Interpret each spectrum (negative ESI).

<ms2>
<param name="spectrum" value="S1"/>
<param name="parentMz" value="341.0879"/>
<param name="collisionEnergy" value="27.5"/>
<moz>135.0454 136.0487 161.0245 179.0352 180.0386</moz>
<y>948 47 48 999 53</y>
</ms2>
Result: [M-H]- of C15H18O9; probably Caffeic acid 3-glucoside, O=C(O)C=Cc1ccc(O)c(OC2OC(CO)C(O)C(O)C2O)c1 or a near isomer. Likely class: Organooxygen compounds.
Annotated peaks: m/z 135.0454 C8H7O2- | m/z 161.0245 C9H5O3- | m/z 179.0352 C9H7O4-
Possible structures for C15H18O9 [M-H]- (probability): 0.10 Glucocaffeic acid, O=C(O)C=Cc1ccc(OC2OC(CO)C(O)C(O)C2O)c(O)c1 | 0.10 Caffeic acid hexoside, O=C(C=Cc1ccc(O)c(O)c1)OC1OC(CO)C(O)C(O)C1O | 0.06 Caffeic acid 3-glucoside, O=C(O)C=Cc1ccc(O)c(OC2OC(CO)C(O)C(O)C2O)c1 | 0.74 something else

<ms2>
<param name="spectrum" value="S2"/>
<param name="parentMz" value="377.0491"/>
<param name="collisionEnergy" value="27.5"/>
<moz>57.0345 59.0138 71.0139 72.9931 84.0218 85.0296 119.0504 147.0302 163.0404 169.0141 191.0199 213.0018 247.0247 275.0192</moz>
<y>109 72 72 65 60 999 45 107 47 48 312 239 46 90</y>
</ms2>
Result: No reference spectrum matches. No confident formula. Fragments with one fitting formula: 147.0302 C5H7O5-, 85.0296 C4H5O2-, 72.9931 C2HO3-, 71.0139 C3H3O2-, 59.0138 C2H3O2-, 57.0345 C3H5O-.

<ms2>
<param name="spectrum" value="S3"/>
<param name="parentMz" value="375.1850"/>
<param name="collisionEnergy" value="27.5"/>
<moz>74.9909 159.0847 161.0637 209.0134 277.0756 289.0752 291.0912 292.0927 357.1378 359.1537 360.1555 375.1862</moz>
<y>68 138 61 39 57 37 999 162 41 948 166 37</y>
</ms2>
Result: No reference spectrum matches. Tentative formulas, best first: C18H31O6S- (score 0.32, explains 70%).

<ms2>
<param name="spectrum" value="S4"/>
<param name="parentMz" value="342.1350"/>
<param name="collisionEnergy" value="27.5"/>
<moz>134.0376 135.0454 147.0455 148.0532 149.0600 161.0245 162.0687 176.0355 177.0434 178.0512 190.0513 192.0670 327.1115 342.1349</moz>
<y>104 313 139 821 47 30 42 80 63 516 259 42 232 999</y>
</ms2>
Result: Tentatively n-feruloyl-3-methoxytyramine, COc1cc(C=CC(=O)NCCc2ccc(O)c(OC)c2)ccc1O (C19H21NO5, [M-H]-). Likely class: Cinnamic acids and derivatives.
Annotated peaks: m/z 134.0376 C8H6O2-• | m/z 135.0454 C8H7O2- | m/z 147.0455 C9H7O2- | m/z 148.0532 C9H8O2-• | m/z 176.0355 C9H6NO3- | m/z 178.0512 C9H8NO3- | m/z 190.0513 C10H8NO3- | m/z 192.0670 C10H10NO3- | m/z 327.1115 C18H17NO5-• | m/z 342.1349 C19H20NO5- (precursor)
Possible structures for C19H21NO5 [M-H]- (probability): 0.53 n-feruloyl-3-methoxytyramine, COc1cc(C=CC(=O)NCCc2ccc(O)c(OC)c2)ccc1O | 0.06 COc1ccc(CCNC(=O)C=Cc2ccc(O)c(O)c2)cc1OC | 0.04 Feruloyl O-methyldopamine, COc1ccc(CCNC(=O)C=Cc2ccc(O)c(OC)c2)cc1O | 0.03 COc1ccc(C=CC(=O)NCCc2ccc(O)c(OC)c2)cc1O | 0.34 something else

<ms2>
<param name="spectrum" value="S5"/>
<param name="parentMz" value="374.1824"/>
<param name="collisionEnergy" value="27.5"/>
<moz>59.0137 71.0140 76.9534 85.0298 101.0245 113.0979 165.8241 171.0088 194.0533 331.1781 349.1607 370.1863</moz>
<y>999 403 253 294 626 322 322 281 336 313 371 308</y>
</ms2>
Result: Tentative composition C17H28NO8-.
Annotated peaks: m/z 59.0137 C2H3O2- | m/z 71.0140 C3H3O2- | m/z 85.0298 C4H5O2- | m/z 101.0245 C4H5O3- | m/z 113.0979 C7H13O-

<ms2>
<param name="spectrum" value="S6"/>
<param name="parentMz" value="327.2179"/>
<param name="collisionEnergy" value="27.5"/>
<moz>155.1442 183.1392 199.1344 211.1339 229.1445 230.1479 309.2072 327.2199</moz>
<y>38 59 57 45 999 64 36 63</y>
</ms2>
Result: C18H31O5-; most likely C18H32O5 as [M-H]-. No structure assigned. Likely class: Fatty Acyls.
Annotated peaks: m/z 183.1392 C11H19O2- | m/z 199.1344 C11H19O3- | m/z 211.1339 C12H19O3- | m/z 229.1445 C12H21O4- (loss of C6H10O) | m/z 327.2199 C18H31O5- (precursor)

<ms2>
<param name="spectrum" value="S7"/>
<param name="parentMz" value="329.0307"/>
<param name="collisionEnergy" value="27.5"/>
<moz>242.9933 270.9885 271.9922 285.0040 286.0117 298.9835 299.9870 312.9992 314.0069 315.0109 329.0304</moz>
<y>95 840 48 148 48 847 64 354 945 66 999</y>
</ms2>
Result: Tentatively 3,4'-Di-O-methylellagic acid, COc1cc2c(=O)oc3c(OC)c(O)cc4c(=O)oc(c1O)c2c34 or a related isomer (C16H10O8, [M-H]-).
Possible structures for C16H10O8 [M-H]- (probability): 0.08 COc1c(O)cc2c(=O)oc3c(OC)c(O)cc4c(=O)oc1c2c34 | 0.07 3,4'-Di-O-methylellagic acid, COc1cc2c(=O)oc3c(OC)c(O)cc4c(=O)oc(c1O)c2c34 | 0.06 2,3-Di-O-methylellagic acid, COc1cc2c(=O)oc3c(O)c(O)cc4c(=O)oc(c1OC)c2c34 | 0.03 4,4'-Di-O-methylellagic acid, COc1cc2c(=O)oc3c(O)c(OC)cc4c(=O)oc(c1O)c2c34 | 0.76 something else

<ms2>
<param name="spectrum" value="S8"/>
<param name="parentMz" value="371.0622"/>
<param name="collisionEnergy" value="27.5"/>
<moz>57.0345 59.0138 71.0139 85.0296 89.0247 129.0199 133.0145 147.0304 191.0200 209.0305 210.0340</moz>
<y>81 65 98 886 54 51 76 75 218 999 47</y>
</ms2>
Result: Tentatively 2-O-caffeoylglucaric acid, O=C(C=Cc1ccc(O)c(O)c1)OC(C(=O)O)C(O)C(O)C(O)C(=O)O (C15H16O11, [M-H]-). Likely class: Organooxygen compounds.
Annotated peaks: m/z 57.0345 C3H5O- | m/z 59.0138 C2H3O2- | m/z 71.0139 C3H3O2- | m/z 85.0296 C4H5O2- | m/z 89.0247 C3H5O3- | m/z 129.0199 C5H5O4- | m/z 133.0145 C4H5O5- | m/z 147.0304 C5H7O5- | m/z 191.0200 C6H7O7- | m/z 209.0305 C6H9O8-
Possible structures for C15H16O11 [M-H]- (probability): 0.66 2-O-caffeoylglucaric acid, O=C(C=Cc1ccc(O)c(O)c1)OC(C(=O)O)C(O)C(O)C(O)C(=O)O | 0.07 O=C(C=Cc1ccc(O)c(O)c1)OC(=O)C(O)C(O)C(O)C(O)C(=O)O | 0.27 something else

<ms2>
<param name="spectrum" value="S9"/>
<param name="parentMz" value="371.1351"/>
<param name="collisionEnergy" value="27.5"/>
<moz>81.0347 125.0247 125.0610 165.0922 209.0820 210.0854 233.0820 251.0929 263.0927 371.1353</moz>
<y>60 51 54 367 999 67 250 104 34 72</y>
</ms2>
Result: Tentatively 1-[(3-methylbutanoyl)phloroglucinyl]-glucopyranoside, CC(C)CC(=O)c1c(O)cc(O)cc1OC1OC(CO)C(O)C(O)C1O or a related isomer (C17H24O9, [M-H]-). Likely class: Organooxygen compounds.
Annotated peaks: m/z 81.0347 C5H5O- | m/z 125.0247 C6H5O3- | m/z 125.0610 C7H9O2- | m/z 165.0922 C10H13O2- | m/z 209.0820 C11H13O4- | m/z 233.0820 C13H13O4- | m/z 251.0929 C13H15O5- | m/z 371.1353 C17H23O9- (precursor)
Possible structures for C17H24O9 [M-H]- (probability): 0.06 1-[(pentanoyl)-phloroglucinyl]-glucopyranoside, CCCCC(=O)c1c(O)cc(O)cc1OC1OC(CO)C(O)C(O)C1O | 0.04 1-[(3-methylbutanoyl)phloroglucinyl]-glucopyranoside, CC(C)CC(=O)c1c(O)cc(O)cc1OC1OC(CO)C(O)C(O)C1O | 0.90 something else

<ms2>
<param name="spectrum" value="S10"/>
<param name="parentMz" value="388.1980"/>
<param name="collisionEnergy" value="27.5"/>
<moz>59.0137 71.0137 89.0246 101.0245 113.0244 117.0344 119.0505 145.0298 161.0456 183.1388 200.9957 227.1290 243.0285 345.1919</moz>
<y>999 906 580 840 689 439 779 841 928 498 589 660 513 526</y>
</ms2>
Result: Tentative composition C18H30NO8-.
Annotated peaks: m/z 59.0137 C2H3O2- | m/z 71.0137 C3H3O2- | m/z 89.0246 C3H5O3- | m/z 101.0245 C4H5O3- | m/z 113.0244 C5H5O3- | m/z 117.0344 C8H5O- | m/z 119.0505 C8H7O- | m/z 145.0298 C9H5O2- | m/z 161.0456 C6H9O5- | m/z 183.1388 C11H19O2- | m/z 227.1290 C12H19O4- | m/z 345.1919 C17H29O7- (loss of HNCO)

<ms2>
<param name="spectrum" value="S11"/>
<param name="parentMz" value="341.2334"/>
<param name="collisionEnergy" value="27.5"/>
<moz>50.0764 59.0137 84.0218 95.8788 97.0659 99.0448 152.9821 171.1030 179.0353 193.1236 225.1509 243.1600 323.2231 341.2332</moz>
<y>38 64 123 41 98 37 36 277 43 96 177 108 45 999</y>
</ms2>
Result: Tentatively the lipid FA 18:2;O3 methyl ester (C19H34O5, [M-H]-).
Annotated peaks: m/z 59.0137 C2H3O2- | m/z 97.0659 C6H9O- | m/z 99.0448 C5H7O2- | m/z 171.1030 C9H15O3- | m/z 193.1236 C12H17O2- | m/z 225.1509 C13H21O3- | m/z 243.1600 C13H23O4- (loss of C6H10O) | m/z 323.2231 C19H31O4- (loss of H2O) | m/z 341.2332 C19H33O5- (precursor)

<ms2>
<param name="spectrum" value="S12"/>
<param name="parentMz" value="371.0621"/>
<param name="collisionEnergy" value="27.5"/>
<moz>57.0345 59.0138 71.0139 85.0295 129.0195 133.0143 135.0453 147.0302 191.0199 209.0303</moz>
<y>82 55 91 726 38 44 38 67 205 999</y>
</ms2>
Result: Tentatively 2-O-caffeoylglucaric acid, O=C(C=Cc1ccc(O)c(O)c1)OC(C(=O)O)C(O)C(O)C(O)C(=O)O (C15H16O11, [M-H]-). Likely class: Organooxygen compounds.
Annotated peaks: m/z 57.0345 C3H5O- | m/z 59.0138 C2H3O2- | m/z 71.0139 C3H3O2- | m/z 85.0295 C4H5O2- | m/z 133.0143 C4H5O5- | m/z 147.0302 C5H7O5- | m/z 191.0199 C6H7O7- | m/z 209.0303 C6H9O8-
Possible structures for C15H16O11 [M-H]- (probability): 0.66 2-O-caffeoylglucaric acid, O=C(C=Cc1ccc(O)c(O)c1)OC(C(=O)O)C(O)C(O)C(O)C(=O)O | 0.07 O=C(C=Cc1ccc(O)c(O)c1)OC(=O)C(O)C(O)C(O)C(O)C(=O)O | 0.27 something else

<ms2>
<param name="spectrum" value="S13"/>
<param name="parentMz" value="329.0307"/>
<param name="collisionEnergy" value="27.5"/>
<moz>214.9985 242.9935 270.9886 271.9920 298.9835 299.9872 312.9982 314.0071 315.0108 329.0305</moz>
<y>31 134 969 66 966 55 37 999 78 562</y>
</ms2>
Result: Tentatively 3,4'-Di-O-methylellagic acid, COc1cc2c(=O)oc3c(OC)c(O)cc4c(=O)oc(c1O)c2c34 or a related isomer (C16H10O8, [M-H]-).
Possible structures for C16H10O8 [M-H]- (probability): 0.08 COc1c(O)cc2c(=O)oc3c(OC)c(O)cc4c(=O)oc1c2c34 | 0.07 3,4'-Di-O-methylellagic acid, COc1cc2c(=O)oc3c(OC)c(O)cc4c(=O)oc(c1O)c2c34 | 0.06 2,3-Di-O-methylellagic acid, COc1cc2c(=O)oc3c(O)c(O)cc4c(=O)oc(c1OC)c2c34 | 0.03 4,4'-Di-O-methylellagic acid, COc1cc2c(=O)oc3c(O)c(OC)cc4c(=O)oc(c1O)c2c34 | 0.76 something else

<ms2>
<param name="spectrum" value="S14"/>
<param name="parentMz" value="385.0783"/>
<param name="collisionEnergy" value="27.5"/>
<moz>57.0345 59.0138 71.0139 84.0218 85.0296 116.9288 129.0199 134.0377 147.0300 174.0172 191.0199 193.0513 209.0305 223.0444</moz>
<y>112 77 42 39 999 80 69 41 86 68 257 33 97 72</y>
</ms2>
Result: Likely O-Feruloylgalactaric acid, COc1cc(C=CC(=O)OC(C(=O)O)C(O)C(O)C(O)C(=O)O)ccc1O (C16H18O11, [M-H]-). Likely class: Organooxygen compounds.
Annotated peaks: m/z 57.0345 C3H5O- | m/z 59.0138 C2H3O2- acetate or sugar cross-ring ion | m/z 71.0139 C3H3O2- | m/z 85.0296 C4H5O2- | m/z 129.0199 C5H5O4- | m/z 147.0300 C5H7O5- | m/z 191.0199 C6H7O7- | m/z 209.0305 C6H9O8-
Possible structures for C16H18O11 [M-H]- (probability): 0.81 O-Feruloylgalactaric acid, COc1cc(C=CC(=O)OC(C(=O)O)C(O)C(O)C(O)C(=O)O)ccc1O | 0.19 something else

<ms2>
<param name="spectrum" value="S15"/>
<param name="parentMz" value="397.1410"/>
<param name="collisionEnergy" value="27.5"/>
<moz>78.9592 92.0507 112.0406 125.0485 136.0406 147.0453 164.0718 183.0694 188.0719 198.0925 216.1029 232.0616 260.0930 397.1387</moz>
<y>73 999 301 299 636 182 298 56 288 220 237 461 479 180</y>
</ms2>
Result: Tentative composition C21H21N2O6-.
Annotated peaks: m/z 92.0507 C6H6N- | m/z 112.0406 C5H6NO2- | m/z 125.0485 C6H7NO2-• | m/z 136.0406 C7H6NO2- | m/z 147.0453 C9H7O2- | m/z 164.0718 C9H10NO2- | m/z 188.0719 C11H10NO2- | m/z 198.0925 C13H12NO- | m/z 216.1029 C13H14NO2- | m/z 232.0616 C12H10NO4- | m/z 260.0930 C14H14NO4- | m/z 397.1387 C21H21N2O6- (precursor)

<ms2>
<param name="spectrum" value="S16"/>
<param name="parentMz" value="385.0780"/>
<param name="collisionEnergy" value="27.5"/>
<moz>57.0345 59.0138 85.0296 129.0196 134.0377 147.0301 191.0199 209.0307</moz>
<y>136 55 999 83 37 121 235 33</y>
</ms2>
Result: Likely O-Feruloylgalactaric acid, COc1cc(C=CC(=O)OC(C(=O)O)C(O)C(O)C(O)C(=O)O)ccc1O (C16H18O11, [M-H]-). Likely class: Organooxygen compounds.
Annotated peaks: m/z 57.0345 C3H5O- | m/z 59.0138 C2H3O2- acetate or sugar cross-ring ion | m/z 85.0296 C4H5O2- | m/z 129.0196 C5H5O4- | m/z 147.0301 C5H7O5- | m/z 191.0199 C6H7O7-
Possible structures for C16H18O11 [M-H]- (probability): 0.82 O-Feruloylgalactaric acid, COc1cc(C=CC(=O)OC(C(=O)O)C(O)C(O)C(O)C(=O)O)ccc1O | 0.18 something else

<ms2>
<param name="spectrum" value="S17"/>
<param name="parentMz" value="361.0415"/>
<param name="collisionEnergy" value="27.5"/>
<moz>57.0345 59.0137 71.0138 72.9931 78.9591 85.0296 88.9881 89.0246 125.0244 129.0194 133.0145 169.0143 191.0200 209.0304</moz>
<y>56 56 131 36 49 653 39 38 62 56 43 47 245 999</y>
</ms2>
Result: Tentatively O=C(OC(C(=O)O)C(O)C(O)C(O)C(=O)O)c1cc(O)c(O)c(O)c1 (C13H14O12, [M-H]-). Likely class: Organooxygen compounds.
Annotated peaks: m/z 57.0345 C3H5O- | m/z 59.0137 C2H3O2- | m/z 71.0138 C3H3O2- | m/z 85.0296 C4H5O2- | m/z 125.0244 C6H5O3- | m/z 129.0194 C5H5O4- | m/z 133.0145 C4H5O5- | m/z 169.0143 C7H5O5- | m/z 191.0200 C6H7O7- | m/z 209.0304 C6H9O8-
Possible structures for C13H14O12 [M-H]- (probability): 0.67 O=C(OC(C(=O)O)C(O)C(O)C(O)C(=O)O)c1cc(O)c(O)c(O)c1 | 0.33 something else

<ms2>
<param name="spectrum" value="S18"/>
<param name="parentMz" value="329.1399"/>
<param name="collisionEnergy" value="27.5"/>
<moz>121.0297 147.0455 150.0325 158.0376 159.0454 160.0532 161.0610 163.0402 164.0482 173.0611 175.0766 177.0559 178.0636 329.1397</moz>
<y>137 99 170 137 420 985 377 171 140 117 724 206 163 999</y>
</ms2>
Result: Tentatively Imperanene, COc1cc(C=CC(CO)Cc2ccc(O)c(OC)c2)ccc1O or a related isomer (C19H22O5, [M-H]-).
Annotated peaks: m/z 121.0297 C7H5O2- | m/z 147.0455 C9H7O2- | m/z 150.0325 C8H6O3-• | m/z 158.0376 C10H6O2-• | m/z 159.0454 C10H7O2- | m/z 160.0532 C10H8O2-• | m/z 161.0610 C10H9O2- | m/z 163.0402 C9H7O3- | m/z 164.0482 C9H8O3-• | m/z 173.0611 C11H9O2- | m/z 175.0766 C11H11O2- | m/z 177.0559 C10H9O3- | m/z 178.0636 C10H10O3-• | m/z 329.1397 C19H21O5- (precursor)
Possible structures for C19H22O5 [M-H]- (probability): 0.35 Imperanene, COc1cc(C=CC(CO)Cc2ccc(O)c(OC)c2)ccc1O | 0.65 something else

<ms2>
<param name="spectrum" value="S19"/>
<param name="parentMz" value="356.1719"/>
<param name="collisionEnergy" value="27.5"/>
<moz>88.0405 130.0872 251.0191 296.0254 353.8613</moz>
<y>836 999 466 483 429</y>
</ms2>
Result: Tentative composition C17H26NO7-.
Annotated peaks: m/z 88.0405 C3H6NO2- | m/z 130.0872 C6H12NO2-

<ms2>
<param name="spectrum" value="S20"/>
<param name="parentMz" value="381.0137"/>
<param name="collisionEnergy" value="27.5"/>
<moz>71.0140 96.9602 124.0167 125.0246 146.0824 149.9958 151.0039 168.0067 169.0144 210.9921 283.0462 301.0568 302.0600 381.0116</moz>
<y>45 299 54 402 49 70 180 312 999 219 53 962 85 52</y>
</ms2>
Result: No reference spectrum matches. Tentative formulas, best first: C12H13O12S- (score 0.23, explains 90%). Neutral losses: SO3 to 301.0568. Fragments with one fitting formula: 125.0246 C6H5O3-.

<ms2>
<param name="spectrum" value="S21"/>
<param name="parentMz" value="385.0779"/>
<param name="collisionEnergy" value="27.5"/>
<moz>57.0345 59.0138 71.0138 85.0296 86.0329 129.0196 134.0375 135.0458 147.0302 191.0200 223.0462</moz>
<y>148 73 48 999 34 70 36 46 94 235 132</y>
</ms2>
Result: Likely O-Feruloylgalactaric acid, COc1cc(C=CC(=O)OC(C(=O)O)C(O)C(O)C(O)C(=O)O)ccc1O (C16H18O11, [M-H]-). Likely class: Organooxygen compounds.
Annotated peaks: m/z 57.0345 C3H5O- | m/z 59.0138 C2H3O2- acetate or sugar cross-ring ion | m/z 71.0138 C3H3O2- | m/z 85.0296 C4H5O2- | m/z 129.0196 C5H5O4- | m/z 135.0458 C8H7O2- | m/z 147.0302 C5H7O5- | m/z 191.0200 C6H7O7- | m/z 223.0462 C7H11O8-
Possible structures for C16H18O11 [M-H]- (probability): 0.82 O-Feruloylgalactaric acid, COc1cc(C=CC(=O)OC(C(=O)O)C(O)C(O)C(O)C(=O)O)ccc1O | 0.18 something else

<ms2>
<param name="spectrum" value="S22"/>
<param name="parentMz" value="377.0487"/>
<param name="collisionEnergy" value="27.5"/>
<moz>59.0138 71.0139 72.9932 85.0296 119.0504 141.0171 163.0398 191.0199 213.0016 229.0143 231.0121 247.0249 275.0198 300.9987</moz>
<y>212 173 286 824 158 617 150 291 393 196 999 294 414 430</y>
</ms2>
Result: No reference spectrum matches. No confident formula. Fragments with one fitting formula: 85.0296 C4H5O2-, 72.9932 C2HO3-, 71.0139 C3H3O2-, 59.0138 C2H3O2-.

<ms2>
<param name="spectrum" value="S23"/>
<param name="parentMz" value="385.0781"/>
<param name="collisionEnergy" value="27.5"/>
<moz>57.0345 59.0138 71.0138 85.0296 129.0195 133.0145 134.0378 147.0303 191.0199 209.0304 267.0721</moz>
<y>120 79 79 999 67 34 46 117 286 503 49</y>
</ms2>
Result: Likely O-Feruloylgalactaric acid, COc1cc(C=CC(=O)OC(C(=O)O)C(O)C(O)C(O)C(=O)O)ccc1O (C16H18O11, [M-H]-). Likely class: Organooxygen compounds.
Annotated peaks: m/z 57.0345 C3H5O- | m/z 59.0138 C2H3O2- acetate or sugar cross-ring ion | m/z 71.0138 C3H3O2- | m/z 85.0296 C4H5O2- | m/z 129.0195 C5H5O4- | m/z 147.0303 C5H7O5- | m/z 191.0199 C6H7O7- | m/z 209.0304 C6H9O8-
Possible structures for C16H18O11 [M-H]- (probability): 0.82 O-Feruloylgalactaric acid, COc1cc(C=CC(=O)OC(C(=O)O)C(O)C(O)C(O)C(=O)O)ccc1O | 0.18 something else

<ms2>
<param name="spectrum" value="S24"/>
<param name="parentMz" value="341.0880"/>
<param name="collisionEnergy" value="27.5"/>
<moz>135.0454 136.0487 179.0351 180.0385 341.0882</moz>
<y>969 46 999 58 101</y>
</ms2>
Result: [M-H]- of C15H18O9; probably Caffeic acid 3-glucoside, O=C(O)C=Cc1ccc(O)c(OC2OC(CO)C(O)C(O)C2O)c1 or a near isomer. Likely class: Organooxygen compounds.
Annotated peaks: m/z 135.0454 C8H7O2- | m/z 179.0351 C9H7O4- | m/z 341.0882 C15H17O9- (precursor)
Possible structures for C15H18O9 [M-H]- (probability): 0.10 Glucocaffeic acid, O=C(O)C=Cc1ccc(OC2OC(CO)C(O)C(O)C2O)c(O)c1 | 0.10 Caffeic acid hexoside, O=C(C=Cc1ccc(O)c(O)c1)OC1OC(CO)C(O)C(O)C1O | 0.06 Caffeic acid 3-glucoside, O=C(O)C=Cc1ccc(O)c(OC2OC(CO)C(O)C(O)C2O)c1 | 0.74 something else

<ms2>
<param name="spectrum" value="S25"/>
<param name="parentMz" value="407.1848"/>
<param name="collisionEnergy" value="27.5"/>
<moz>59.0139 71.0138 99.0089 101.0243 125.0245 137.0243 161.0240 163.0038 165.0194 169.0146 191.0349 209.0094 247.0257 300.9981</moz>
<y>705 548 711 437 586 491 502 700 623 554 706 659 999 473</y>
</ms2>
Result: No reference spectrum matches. No confident formula. Fragments with one fitting formula: 137.0243 C7H5O3-, 125.0245 C6H5O3-, 101.0243 C4H5O3-, 99.0089 C4H3O3-, 71.0138 C3H3O2-, 59.0139 C2H3O2-. Often a marker: 137.0243 (hydroxybenzoate); isomers are possible.

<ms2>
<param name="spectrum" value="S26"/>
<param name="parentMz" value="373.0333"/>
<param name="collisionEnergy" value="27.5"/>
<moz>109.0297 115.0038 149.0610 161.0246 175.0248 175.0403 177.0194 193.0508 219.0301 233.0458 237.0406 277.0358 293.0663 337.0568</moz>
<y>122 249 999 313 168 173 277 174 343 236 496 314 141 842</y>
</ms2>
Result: C15H14ClO9-; most likely C15H14O9 as [M+Cl]-. No structure assigned.
Annotated peaks: m/z 109.0297 C6H5O2- | m/z 115.0038 C4H3O4- | m/z 149.0610 C9H9O2- | m/z 161.0246 C9H5O3- | m/z 175.0248 C6H7O6- | m/z 175.0403 C10H7O3- | m/z 177.0194 C9H5O4- | m/z 193.0508 C10H9O4- | m/z 219.0301 C11H7O5- | m/z 233.0458 C12H9O5- | m/z 237.0406 C11H9O6- | m/z 277.0358 C13H9O7- (loss of C2H5ClO2) | m/z 293.0663 C14H13O7- (loss of CHClO2) | m/z 337.0568 C15H13O9- (loss of HCl)
Possible structures for C15H14O9 [M+Cl]- (probability): 0.07 O=C1CC(c2ccc(O)c(O)c2)C2(O1)C(=O)OC1C(O)COC12O (in silico) | 0.06 O=C1CC(c2cc(O)cc(O)c2)C2(O1)C(=O)OC1C(O)COC12O | 0.04 O=C1CC(c2ccc(O)c(O)c2)C2(O1)C(=O)OC(C(O)CO)C2=O (in silico) | 0.83 something else

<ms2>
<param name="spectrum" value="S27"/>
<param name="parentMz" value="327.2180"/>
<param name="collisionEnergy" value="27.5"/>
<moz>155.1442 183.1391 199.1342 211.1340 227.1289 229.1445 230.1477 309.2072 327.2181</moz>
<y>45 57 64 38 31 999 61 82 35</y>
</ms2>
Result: C18H31O5-; most likely C18H32O5 as [M-H]-. No structure assigned. Likely class: Fatty Acyls.
Annotated peaks: m/z 155.1442 C10H19O- | m/z 183.1391 C11H19O2- | m/z 199.1342 C11H19O3- | m/z 229.1445 C12H21O4- (loss of C6H10O) | m/z 309.2072 C18H29O4- (loss of H2O) | m/z 327.2181 C18H31O5- (precursor)

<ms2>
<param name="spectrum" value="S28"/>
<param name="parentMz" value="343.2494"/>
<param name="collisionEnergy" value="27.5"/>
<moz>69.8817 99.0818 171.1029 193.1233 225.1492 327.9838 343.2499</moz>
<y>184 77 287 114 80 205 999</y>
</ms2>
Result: Tentative composition C19H35O5-.

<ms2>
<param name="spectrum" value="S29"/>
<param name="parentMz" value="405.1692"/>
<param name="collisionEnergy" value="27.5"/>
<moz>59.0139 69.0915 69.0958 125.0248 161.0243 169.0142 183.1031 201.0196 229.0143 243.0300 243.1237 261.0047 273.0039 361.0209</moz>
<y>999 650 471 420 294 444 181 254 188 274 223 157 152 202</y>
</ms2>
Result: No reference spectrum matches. No confident formula. Fragments with one fitting formula: 125.0248 C6H5O3-, 59.0139 C2H3O2-.

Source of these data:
Organism listed for the study: Persicaria chinensis
MS platform: Q Exactive
Project: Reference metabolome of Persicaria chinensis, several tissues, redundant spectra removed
